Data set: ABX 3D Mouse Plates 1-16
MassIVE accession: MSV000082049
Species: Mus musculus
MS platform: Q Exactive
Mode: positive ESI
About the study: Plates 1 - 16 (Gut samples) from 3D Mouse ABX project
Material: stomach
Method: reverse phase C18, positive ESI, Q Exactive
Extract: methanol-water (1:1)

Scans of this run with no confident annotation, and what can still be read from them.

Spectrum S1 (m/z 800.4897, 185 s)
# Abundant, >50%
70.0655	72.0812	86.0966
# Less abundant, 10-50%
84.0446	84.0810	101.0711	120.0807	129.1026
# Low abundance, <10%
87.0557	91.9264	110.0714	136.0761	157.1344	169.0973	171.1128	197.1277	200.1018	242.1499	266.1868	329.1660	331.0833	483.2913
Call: Fragments with one fitting formula: 169.0973 C8H13N2O2+, 157.1344 C8H17N2O+, 136.0761 C8H10NO+, 129.1026 C6H13N2O+, 120.0807 C8H10N+, 110.0714 C5H8N3+, 101.0711 C4H9N2O+, 87.0557 C3H7N2O+, 86.0966 C5H12N+, 84.0810 C5H10N+, 84.0446 C4H6NO+, 72.0812 C4H10N+, 70.0655 C4H8N+. No formula scored well. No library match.

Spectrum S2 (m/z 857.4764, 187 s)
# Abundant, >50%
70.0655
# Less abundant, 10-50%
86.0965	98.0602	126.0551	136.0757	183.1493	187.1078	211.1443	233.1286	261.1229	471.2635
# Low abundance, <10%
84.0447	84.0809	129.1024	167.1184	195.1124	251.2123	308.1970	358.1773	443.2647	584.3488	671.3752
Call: C42H65N8O11+; most likely C42H64N8O11 as [M+H]+. No structure assigned.
Peak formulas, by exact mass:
  70.0655: C4H8N+
  84.0809: C5H10N+
  86.0965: C5H12N+
  98.0602: C5H8NO+
  126.0551: C6H8NO2+
  129.1024: C6H13N2O+
  136.0757: C8H10NO+
  183.1493: C10H19N2O+
  187.1078: C8H15N2O3+
  211.1443: C11H19N2O2+
  233.1286: C13H17N2O2+
  261.1229: C14H17N2O3+

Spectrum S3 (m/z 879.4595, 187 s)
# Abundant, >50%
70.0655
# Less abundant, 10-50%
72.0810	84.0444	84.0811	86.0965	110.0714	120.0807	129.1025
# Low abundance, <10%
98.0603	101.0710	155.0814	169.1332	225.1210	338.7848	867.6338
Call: C42H64N8NaO11+; most likely C42H64N8O11 as [M+Na]+. No structure assigned. Another ion of the same compound would help confirm this.
Peak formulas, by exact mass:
  70.0655: C4H8N+
  72.0810: C4H10N+
  84.0444: C4H6NO+
  84.0811: C5H10N+
  86.0965: C5H12N+
  98.0603: C5H8NO+
  101.0710: C4H9N2O+
  110.0714: C5H8N3+
  120.0807: C8H10N+
  129.1025: C6H13N2O+
  155.0814: C7H11N2O2+
  169.1332: C9H17N2O+

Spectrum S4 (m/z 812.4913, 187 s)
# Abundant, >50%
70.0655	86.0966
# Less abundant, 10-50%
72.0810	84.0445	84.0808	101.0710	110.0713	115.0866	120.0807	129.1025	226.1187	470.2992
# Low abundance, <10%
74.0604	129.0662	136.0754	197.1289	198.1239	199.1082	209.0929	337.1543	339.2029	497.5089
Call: Fragments with one fitting formula: 129.1025 C6H13N2O+, 120.0807 C8H10N+, 115.0866 C5H11N2O+, 110.0713 C5H8N3+, 101.0710 C4H9N2O+, 86.0966 C5H12N+, 84.0808 C5H10N+, 84.0445 C4H6NO+, 72.0810 C4H10N+, 70.0655 C4H8N+. No formula scored well. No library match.

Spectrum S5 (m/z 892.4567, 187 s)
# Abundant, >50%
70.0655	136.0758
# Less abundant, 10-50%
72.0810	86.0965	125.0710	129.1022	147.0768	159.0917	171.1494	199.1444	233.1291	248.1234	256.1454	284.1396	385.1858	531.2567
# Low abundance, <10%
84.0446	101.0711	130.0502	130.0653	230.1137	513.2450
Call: Likely CC(C)C(N)C(=O)NC(C(=O)NC(Cc1ccc(O)cc1)C(=O)N1CCCC1C(=O)NC(Cc1c[nH]c2ccccc12)C(=O)NC(C(=O)NC(CCC(N)=O)C(=O)O)C(C)O)C(C)C or a close isomer (C44H61N9O11, [M+H]+). Class: Polypeptides.
Candidates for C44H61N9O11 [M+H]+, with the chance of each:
  CC(C)C(N)C(=O)NC(C(=O)NC(Cc1ccc(O)cc1)C(=O)N1CCCC1C(=O)NC(Cc1c[nH]c2ccccc12)C(=O)NC(C(=O)NC(CCC(N)=O)C(=O)O)C(C)O)C(C)C, p=0.77
  something else, p=0.23
Peak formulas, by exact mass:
  70.0655: C4H8N+
  72.0810: C4H10N+
  84.0446: C4H6NO+
  86.0965: C5H12N+
  125.0710: C6H9N2O+
  129.1022: C6H13N2O+
  130.0502: C5H8NO3+
  130.0653: C9H8N+
  136.0758: C8H10NO+
  147.0768: C5H11N2O3+
  159.0917: C10H11N2+
  171.1494: C9H19N2O+
  199.1444: C10H19N2O2+
  230.1137: C9H16N3O4+
  233.1291: C13H17N2O2+
  248.1234: C9H18N3O5+
  256.1454: C15H18N3O+
  284.1396: C16H18N3O2+

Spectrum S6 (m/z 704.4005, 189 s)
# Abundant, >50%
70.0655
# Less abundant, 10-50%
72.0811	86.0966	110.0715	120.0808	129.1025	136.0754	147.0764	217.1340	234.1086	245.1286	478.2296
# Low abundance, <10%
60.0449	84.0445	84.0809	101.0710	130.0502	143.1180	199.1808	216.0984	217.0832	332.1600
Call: C34H54N7O9+; most likely C34H53N7O9 as [M+H]+. No structure assigned. A better scan would help confirm this.
Candidates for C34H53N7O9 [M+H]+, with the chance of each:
  CC(C)CC(N)C(=O)N1CCCC1C(=O)NC(Cc1ccccc1)C(=O)NC(CO)C(=O)NC(CCC(N)=O)C(=O)NC(CC(C)C)C(=O)O, p=0.45
  something else, p=0.55
Peak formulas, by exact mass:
  60.0449: C2H6NO+
  70.0655: C4H8N+
  72.0811: C4H10N+
  84.0445: C4H6NO+
  84.0809: C5H10N+
  86.0966: C5H12N+
  101.0710: C4H9N2O+
  110.0715: C5H8N3+
  120.0808: C8H10N+
  129.1025: C6H13N2O+
  130.0502: C5H8NO3+
  136.0754: C8H10NO+
  143.1180: C7H15N2O+
  147.0764: C5H11N2O3+
  199.1808: C11H23N2O+
  217.0832: C9H9N6O+
  217.1340: C13H17N2O+
  234.1086: C8H16N3O5+
  245.1286: C14H17N2O2+
  332.1600: C17H22N3O4+
  478.2296: C22H32N5O7+

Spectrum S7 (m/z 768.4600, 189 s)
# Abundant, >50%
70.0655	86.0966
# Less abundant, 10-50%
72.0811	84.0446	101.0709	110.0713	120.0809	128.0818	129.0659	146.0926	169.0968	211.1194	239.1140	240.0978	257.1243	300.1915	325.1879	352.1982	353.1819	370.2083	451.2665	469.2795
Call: Fragments with one fitting formula: 146.0926 C5H12N3O2+, 129.0659 C5H9N2O2+, 128.0818 C5H10N3O+, 120.0809 C8H10N+, 110.0713 C5H8N3+, 101.0709 C4H9N2O+, 86.0966 C5H12N+, 84.0446 C4H6NO+, 72.0811 C4H10N+, 70.0655 C4H8N+. No formula scored well. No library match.

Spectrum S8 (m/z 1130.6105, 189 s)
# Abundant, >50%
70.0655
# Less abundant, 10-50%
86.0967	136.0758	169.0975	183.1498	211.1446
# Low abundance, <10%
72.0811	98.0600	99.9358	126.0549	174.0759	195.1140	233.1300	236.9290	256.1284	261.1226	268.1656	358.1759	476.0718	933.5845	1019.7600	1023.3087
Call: Fragments with one fitting formula: 169.0975 C8H13N2O2+, 136.0758 C8H10NO+, 86.0967 C5H12N+, 72.0811 C4H10N+, 70.0655 C4H8N+. No formula scored well. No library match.

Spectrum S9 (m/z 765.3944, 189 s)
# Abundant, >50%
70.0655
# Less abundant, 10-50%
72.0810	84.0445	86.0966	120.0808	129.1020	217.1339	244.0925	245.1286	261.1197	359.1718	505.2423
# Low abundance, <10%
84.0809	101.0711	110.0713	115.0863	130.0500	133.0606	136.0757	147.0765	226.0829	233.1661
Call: Best ion formula, uncertain: C38H53N8O9+.
Peak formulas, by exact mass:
  70.0655: C4H8N+
  72.0810: C4H10N+
  84.0445: C4H6NO+
  84.0809: C5H10N+
  86.0966: C5H12N+
  101.0711: C4H9N2O+
  110.0713: C5H8N3+
  120.0808: C8H10N+
  129.1020: C6H13N2O+
  130.0500: C5H8NO3+
  147.0765: C5H11N2O3+
  217.1339: C13H17N2O+
  244.0925: C9H14N3O5+
  245.1286: C14H17N2O2+

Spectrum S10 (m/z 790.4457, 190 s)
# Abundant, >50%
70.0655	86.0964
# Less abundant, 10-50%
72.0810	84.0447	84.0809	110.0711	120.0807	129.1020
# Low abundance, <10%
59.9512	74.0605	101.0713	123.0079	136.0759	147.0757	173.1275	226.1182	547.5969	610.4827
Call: Best ion formula, uncertain: C37H60N9O10+. Another ion of the same compound would help confirm this.
Peak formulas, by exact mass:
  70.0655: C4H8N+
  72.0810: C4H10N+
  74.0605: C3H8NO+
  84.0447: C4H6NO+
  84.0809: C5H10N+
  86.0964: C5H12N+
  101.0713: C4H9N2O+
  110.0711: C5H8N3+
  120.0807: C8H10N+
  129.1020: C6H13N2O+
  136.0759: C8H10NO+
  147.0757: C5H11N2O3+
  226.1182: C10H16N3O3+
  610.4827: C35H60N7O2+

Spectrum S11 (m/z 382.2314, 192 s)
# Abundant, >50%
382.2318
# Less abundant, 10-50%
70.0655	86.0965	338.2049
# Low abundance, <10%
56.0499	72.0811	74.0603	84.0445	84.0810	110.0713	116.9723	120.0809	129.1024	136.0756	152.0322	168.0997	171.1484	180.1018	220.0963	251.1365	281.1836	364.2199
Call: C17H33N3NaO5+; most likely C17H33N3O5 as [M+Na]+. No structure assigned.
Peak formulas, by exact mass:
  70.0655: C4H8N+
  72.0811: C4H10N+
  74.0603: C3H8NO+
  84.0445: C4H6NO+
  84.0810: C5H10N+
  86.0965: C5H12N+
  110.0713: C5H8N3+
  120.0809: C8H10N+
  129.1024: C6H13N2O+
  136.0756: C8H10NO+
  152.0322: C5H7NNaO3+
  168.0997: C7H15NNaO2+
  171.1484: C9H19N2O+
  180.1018: C10H14NO2+
  251.1365: C11H20N2NaO3+
  281.1836: C13H26N2NaO3+
  338.2049: C15H29N3NaO4+ (C2H4O lost)
  364.2199: C17H31N3NaO4+ (H2O lost)
  382.2318: C17H33N3NaO5+ precursor

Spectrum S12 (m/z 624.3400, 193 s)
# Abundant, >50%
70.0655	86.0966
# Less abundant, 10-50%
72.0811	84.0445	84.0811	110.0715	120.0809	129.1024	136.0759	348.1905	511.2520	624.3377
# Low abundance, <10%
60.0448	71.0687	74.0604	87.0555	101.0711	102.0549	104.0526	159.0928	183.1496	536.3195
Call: Fragments with one fitting formula: 136.0759 C8H10NO+, 129.1024 C6H13N2O+, 120.0809 C8H10N+, 101.0711 C4H9N2O+, 86.0966 C5H12N+, 84.0811 C5H10N+, 84.0445 C4H6NO+, 72.0811 C4H10N+, 70.0655 C4H8N+. No formula scored well. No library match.

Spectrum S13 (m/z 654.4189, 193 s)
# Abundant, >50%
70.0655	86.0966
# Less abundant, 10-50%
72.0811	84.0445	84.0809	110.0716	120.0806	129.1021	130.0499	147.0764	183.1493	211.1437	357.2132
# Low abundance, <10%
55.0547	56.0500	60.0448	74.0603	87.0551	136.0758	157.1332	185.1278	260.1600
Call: C31H56N7O8+; most likely C31H55N7O8 as [M+H]+. No structure assigned. Class: Polypeptides.
Peak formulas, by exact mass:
  56.0500: C3H6N+
  70.0655: C4H8N+
  72.0811: C4H10N+
  74.0603: C3H8NO+
  84.0445: C4H6NO+
  84.0809: C5H10N+
  86.0966: C5H12N+
  110.0716: C5H8N3+
  120.0806: C8H10N+
  129.1021: C6H13N2O+
  130.0499: C5H8NO3+
  136.0758: C8H10NO+
  147.0764: C5H11N2O3+
  183.1493: C10H19N2O+
  185.1278: C9H17N2O2+
  211.1437: C11H19N2O2+
  260.1600: C11H22N3O4+
  357.2132: C16H29N4O5+

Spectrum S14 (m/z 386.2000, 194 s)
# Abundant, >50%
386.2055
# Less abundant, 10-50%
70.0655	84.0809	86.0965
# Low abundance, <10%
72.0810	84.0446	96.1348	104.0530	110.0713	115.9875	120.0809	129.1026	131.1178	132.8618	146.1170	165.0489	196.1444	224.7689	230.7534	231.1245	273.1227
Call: Fragments with one fitting formula: 129.1026 C6H13N2O+, 120.0809 C8H10N+, 110.0713 C5H8N3+, 86.0965 C5H12N+, 84.0809 C5H10N+, 84.0446 C4H6NO+, 72.0810 C4H10N+, 70.0655 C4H8N+. No formula scored well. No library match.

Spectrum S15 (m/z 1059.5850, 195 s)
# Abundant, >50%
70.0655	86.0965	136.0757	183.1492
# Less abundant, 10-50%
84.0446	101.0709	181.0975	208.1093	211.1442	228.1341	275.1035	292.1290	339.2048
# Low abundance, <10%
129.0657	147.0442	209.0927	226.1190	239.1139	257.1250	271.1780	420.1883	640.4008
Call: Fragments with one fitting formula: 136.0757 C8H10NO+, 129.0657 C5H9N2O2+, 101.0709 C4H9N2O+, 86.0965 C5H12N+, 84.0446 C4H6NO+, 70.0655 C4H8N+. No formula scored well. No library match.
